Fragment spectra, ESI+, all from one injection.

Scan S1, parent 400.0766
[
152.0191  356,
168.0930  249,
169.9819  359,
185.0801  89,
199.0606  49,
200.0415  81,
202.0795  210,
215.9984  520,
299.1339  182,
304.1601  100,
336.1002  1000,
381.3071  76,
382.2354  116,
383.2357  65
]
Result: The ion is C16H16F2N3O5S+. This scan alone may not settle the call. Retention time: 2.8 min.

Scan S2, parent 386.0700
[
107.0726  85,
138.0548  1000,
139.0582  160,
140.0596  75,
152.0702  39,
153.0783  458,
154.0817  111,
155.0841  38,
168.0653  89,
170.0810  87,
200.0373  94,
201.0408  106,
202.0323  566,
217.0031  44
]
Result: Fragments with one fitting formula: 170.0810 C8H12NO3+, 168.0653 C8H10NO3+, 138.0548 C7H8NO2+. Retention time: 2.8 min.

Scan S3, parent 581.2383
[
253.0759  118,
283.0064  14,
295.0503  1000,
297.0837  27,
522.1853  11,
537.2467  152 C32H33N4O4+ (loss of CO2),
563.3325  26
]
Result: Ion formula probably C33H33N4O6+. This scan alone may not settle the call. Confidence 0.70. Retention time: 2.8 min.

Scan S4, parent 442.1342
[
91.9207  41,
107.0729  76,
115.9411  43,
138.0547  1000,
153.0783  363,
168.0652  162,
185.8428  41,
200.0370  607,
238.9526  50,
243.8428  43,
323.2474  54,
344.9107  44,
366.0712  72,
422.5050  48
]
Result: Fragments with one fitting formula: 168.0652 C8H10NO3+, 138.0547 C7H8NO2+. Retention time: 2.9 min.

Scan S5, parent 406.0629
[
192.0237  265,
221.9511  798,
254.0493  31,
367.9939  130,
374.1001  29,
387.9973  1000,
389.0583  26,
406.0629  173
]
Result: The ion is C16H15F2N3NaO4S+. This scan alone may not settle the call. Retention time: 2.9 min.

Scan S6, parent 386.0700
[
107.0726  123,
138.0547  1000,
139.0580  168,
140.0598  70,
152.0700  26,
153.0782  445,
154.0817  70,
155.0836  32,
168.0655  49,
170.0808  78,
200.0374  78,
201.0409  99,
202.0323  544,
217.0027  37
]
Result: Fragments with one fitting formula: 170.0808 C8H12NO3+, 138.0547 C7H8NO2+. Retention time: 2.9 min.

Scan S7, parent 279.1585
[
123.0792  17,
149.0231  1000 C8H5O3+,
202.9520  18,
202.9648  13,
261.2220  23
]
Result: Ion C16H23O4+, likely [M+H]+ of C16H22O4; structure open. Confidence 0.86. Retention time: 2.9 min.
Chance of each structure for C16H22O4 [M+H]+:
30% Dibutyl phthalate, CCCCOC(=O)c1ccccc1C(=O)OCCCC
5% Diisobutyl phthalate, CC(C)COC(=O)c1ccccc1C(=O)OCC(C)C
5% Octyl hydrogen phthalate, CCCCCCCCOC(=O)c1ccccc1C(=O)O
60% not listed

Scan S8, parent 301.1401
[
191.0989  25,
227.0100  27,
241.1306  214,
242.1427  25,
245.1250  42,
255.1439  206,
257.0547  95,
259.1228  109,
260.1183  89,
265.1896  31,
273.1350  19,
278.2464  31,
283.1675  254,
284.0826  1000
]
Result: Ion formula probably C16H22NaO4+. This scan alone may not settle the call. Retention time: 3.0 min.

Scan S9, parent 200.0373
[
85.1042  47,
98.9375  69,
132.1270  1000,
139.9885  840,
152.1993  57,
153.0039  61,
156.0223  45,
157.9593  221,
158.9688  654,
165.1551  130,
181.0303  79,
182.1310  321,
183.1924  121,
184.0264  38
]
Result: Ion formula probably C8H10NO3S+. This scan alone may not settle the call. Much of the strong signal is not assigned to this ion. Retention time: 3.0 min.

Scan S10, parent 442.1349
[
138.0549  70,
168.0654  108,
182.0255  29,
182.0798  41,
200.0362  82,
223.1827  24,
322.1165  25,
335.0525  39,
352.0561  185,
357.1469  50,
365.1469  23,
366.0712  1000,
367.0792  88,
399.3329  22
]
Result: Fragments with one fitting formula: 168.0654 C8H10NO3+, 138.0549 C7H8NO2+. Retention time: 3.0 min.

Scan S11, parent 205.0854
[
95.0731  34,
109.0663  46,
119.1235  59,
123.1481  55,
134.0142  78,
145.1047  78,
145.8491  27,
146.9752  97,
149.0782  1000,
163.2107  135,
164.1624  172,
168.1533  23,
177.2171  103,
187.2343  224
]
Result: Ion formula probably C12H13O3+. This scan alone may not settle the call. Much of the strong signal is not assigned to this ion. Retention time: 3.1 min.

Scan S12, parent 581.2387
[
241.0970  240 C14H13N2O2+,
253.0970  886 C15H13N2O2+,
283.1074  1000 C16H15N2O3+,
295.1075  756 C17H15N2O3+,
297.1229  315 C17H17N2O3+,
299.1386  207 C17H19N2O3+,
402.1806  85 C24H24N3O3+,
430.1755  238 C25H24N3O4+,
463.2121  173,
508.2095  96 C32H30NO5+ (loss of CH3N3O),
522.2256  238,
537.2492  290 C32H33N4O4+ (loss of CO2),
563.2283  116 C33H31N4O5+ (loss of H2O),
581.2375  743 precursor
]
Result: Ion C33H33N4O6+, likely [M+H]+ of C33H32N4O6; structure open. Likely class: Tetrapyrroles and derivatives. Confidence 0.74. Retention time: 3.1 min.
Chance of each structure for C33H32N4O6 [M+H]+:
7% C#CC1=C(C)C(=O)NC1=Cc1[nH]c(C=C2N=C(C=C3NC(=O)C(C=C)=C3C)C(C)=C2CCC(=O)O)c(CCC(=O)O)c1C (in silico)
3% C=CC1=C(C)C(=Cc2[nH]c(C=C3NC(=O)C(C=CC(=O)O)=C3C)c(C)c2C=C)N=C1C=C1NC(=O)C(CCC(=O)O)=C1C (in silico)
90% not listed

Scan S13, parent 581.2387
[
253.0638  134,
283.0709  299 C15H11N2O4+,
295.0445  1000,
297.1785  20,
430.1543  109 C28H20N3O2+,
446.1295  34,
521.0281  19,
522.2488  14,
523.1035  26,
525.2531  13,
537.2527  104,
538.2153  13,
563.2622  61,
564.2272  12
]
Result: Ion formula probably C33H33N4O6+. This scan alone may not settle the call. Confidence 0.73. Retention time: 3.1 min.

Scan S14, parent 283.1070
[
210.0913  14,
212.1071  15,
213.1020  34,
226.0735  108 C13H10N2O2+•,
227.1175  37,
229.0968  66 C13H13N2O2+ (loss of C3H2O),
238.0858  15,
240.0887  75,
241.0969  1000 C14H13N2O2+ (loss of C2H2O),
250.1775  154,
251.1808  38,
255.1125  312 C15H15N2O2+ (loss of CO),
268.0839  17,
283.1074  883 precursor
]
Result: Ion formula probably C16H15N2O3+. This scan alone may not settle the call. Confidence 0.74. Retention time: 3.2 min.

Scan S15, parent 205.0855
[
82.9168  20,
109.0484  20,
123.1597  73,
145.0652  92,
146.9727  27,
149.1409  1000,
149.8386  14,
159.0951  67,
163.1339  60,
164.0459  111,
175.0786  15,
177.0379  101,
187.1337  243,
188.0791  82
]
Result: Ion formula probably C12H13O3+. This scan alone may not settle the call. Much of the strong signal is not assigned to this ion. Retention time: 3.2 min.

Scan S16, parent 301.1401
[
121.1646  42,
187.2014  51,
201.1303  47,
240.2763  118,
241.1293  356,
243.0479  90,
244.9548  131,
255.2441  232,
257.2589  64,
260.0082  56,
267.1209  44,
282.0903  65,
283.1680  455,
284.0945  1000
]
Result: The ion is C16H22NaO4+. This ion alone may not settle the call. Retention time: 3.3 min.

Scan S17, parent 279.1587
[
95.0848  33,
100.1162  18,
141.9516  18,
149.0231  1000 C8H5O3+,
225.9986  16,
279.1574  38 precursor
]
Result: Ion C16H23O4+, likely [M+H]+ of C16H22O4; structure open. Likely class: Benzene and substituted derivatives. Confidence 0.82. Retention time: 3.4 min.
Chance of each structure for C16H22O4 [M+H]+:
32% Dibutyl phthalate, CCCCOC(=O)c1ccccc1C(=O)OCCCC
6% Octyl hydrogen phthalate, CCCCCCCCOC(=O)c1ccccc1C(=O)O
5% Diisobutyl phthalate, CC(C)COC(=O)c1ccccc1C(=O)OCC(C)C
57% not listed

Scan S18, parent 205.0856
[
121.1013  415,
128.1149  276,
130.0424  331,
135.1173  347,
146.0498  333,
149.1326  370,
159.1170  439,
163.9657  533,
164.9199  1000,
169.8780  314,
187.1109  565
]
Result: Ion formula probably C12H13O3+. This scan alone may not settle the call. Retention time: 3.4 min.

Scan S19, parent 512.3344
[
104.1067  211 C5H14NO+,
184.0731  1000 C5H15NO4P+,
258.1101  14,
311.2579  12,
494.3238  72 C24H49NO7P+ (loss of H2O),
512.3340  216 precursor
]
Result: A weak lead: LPC 16:0;O, C24H50NO8P, [M+H]+. Confidence 0.99. Retention time: 3.4 min.

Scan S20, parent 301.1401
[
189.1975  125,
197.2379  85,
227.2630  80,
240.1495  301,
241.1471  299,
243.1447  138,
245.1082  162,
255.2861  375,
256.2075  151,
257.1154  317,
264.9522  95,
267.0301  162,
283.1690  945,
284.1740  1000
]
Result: Ion formula probably C16H22NaO4+. This scan alone may not settle the call. Retention time: 3.6 min.

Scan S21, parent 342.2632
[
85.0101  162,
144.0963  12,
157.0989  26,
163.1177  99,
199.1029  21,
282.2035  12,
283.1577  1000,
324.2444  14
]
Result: Ion formula probably C19H36NO4+. This scan alone may not settle the call. Much of the strong signal is not assigned to this ion. Retention time: 3.6 min.

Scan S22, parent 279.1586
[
96.0804  62,
149.0230  1000 C8H5O3+,
152.0504  21,
165.9779  76,
224.2283  20,
236.7512  15,
247.8852  18,
270.9122  16
]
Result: Ion C16H23O4+, likely [M+H]+ of C16H22O4; structure open. Likely class: Benzene and substituted derivatives. Confidence 0.89. Retention time: 3.7 min.
Chance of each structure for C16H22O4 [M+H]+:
29% Dibutyl phthalate, CCCCOC(=O)c1ccccc1C(=O)OCCCC
7% Diisobutyl phthalate, CC(C)COC(=O)c1ccccc1C(=O)OCC(C)C
5% Octyl hydrogen phthalate, CCCCCCCCOC(=O)c1ccccc1C(=O)O
59% not listed

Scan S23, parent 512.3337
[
104.1066  392 C5H14NO+,
184.0730  1000 C5H15NO4P+,
258.1097  22,
311.2575  23,
494.3234  94 C24H49NO7P+ (loss of H2O),
512.3337  261 precursor
]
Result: A weak lead: LPC 16:0;O, C24H50NO8P, [M+H]+. Confidence 0.99. Retention time: 3.7 min.

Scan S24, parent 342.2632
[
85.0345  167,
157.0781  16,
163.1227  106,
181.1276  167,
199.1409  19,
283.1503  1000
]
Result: Ion formula probably C19H36NO4+. This scan alone may not settle the call. Much of the strong signal is not assigned to this ion. Retention time: 3.7 min.

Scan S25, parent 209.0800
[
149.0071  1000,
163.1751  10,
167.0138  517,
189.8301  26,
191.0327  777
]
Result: Reads as calcium adduct ion (CaC5H17N2O4+). This scan alone may not settle the call. Confidence 0.71. Retention time: 3.9 min.

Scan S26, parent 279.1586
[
95.0853  24,
109.1011  39,
137.1326  23,
149.0229  1000 C8H5O3+,
191.9714  17,
241.9197  15,
260.1665  15,
261.2213  33
]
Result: Tentatively Dibutyl phthalate, CCCCOC(=O)c1ccccc1C(=O)OCCCC or a related isomer (C16H22O4, [M+H]+). Confidence 0.52. Retention time: 3.9 min.
Chance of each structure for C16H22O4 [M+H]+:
52% Dibutyl phthalate, CCCCOC(=O)c1ccccc1C(=O)OCCCC
7% Diisobutyl phthalate, CC(C)COC(=O)c1ccccc1C(=O)OCC(C)C
5% MEHP, CCCCC(CC)COC(=O)c1ccccc1C(=O)O
36% not listed

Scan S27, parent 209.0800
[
100.1116  186,
138.9945  47,
139.1227  210,
149.0231  1000 C8H5O3+ (loss of C3H8O),
149.0593  64 C9H9O2+ (loss of C2H4O2),
153.1385  51,
180.1015  78,
181.0851  76 C10H13O3+ (loss of CO),
181.9239  64,
182.1906  210,
191.1065  51,
191.1424  82
]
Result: Ion formula probably C11H13O4+. Confidence 0.53. Retention time: 4.0 min.

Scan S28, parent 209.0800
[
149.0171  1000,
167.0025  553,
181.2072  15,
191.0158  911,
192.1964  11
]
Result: Ion formula probably C11H13O4+. This scan alone may not settle the call. Much of the strong signal is not assigned to this ion. Retention time: 4.1 min.

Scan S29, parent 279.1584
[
96.8668  17,
112.8582  18,
149.0231  1000 C8H5O3+,
162.1478  19,
202.0735  18,
233.1498  25
]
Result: Ion C16H23O4+, likely [M+H]+ of C16H22O4; structure open. Likely class: Benzene and substituted derivatives. Confidence 0.90. Retention time: 4.1 min.
Chance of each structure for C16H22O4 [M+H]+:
29% Diisobutyl phthalate, CC(C)COC(=O)c1ccccc1C(=O)OCC(C)C
8% Dibutyl phthalate, CCCCOC(=O)c1ccccc1C(=O)OCCCC
6% Octyl hydrogen phthalate, CCCCCCCCOC(=O)c1ccccc1C(=O)O
57% not listed

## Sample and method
Species: Homo sapiens
MS platform: LTQ Velos ETD
Preparation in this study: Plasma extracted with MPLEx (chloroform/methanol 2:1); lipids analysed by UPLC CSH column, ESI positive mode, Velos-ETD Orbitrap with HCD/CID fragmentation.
Material: blood plasma
Clinical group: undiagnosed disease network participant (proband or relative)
Method: LC-MS/MS lipidomics, positive mode
Title: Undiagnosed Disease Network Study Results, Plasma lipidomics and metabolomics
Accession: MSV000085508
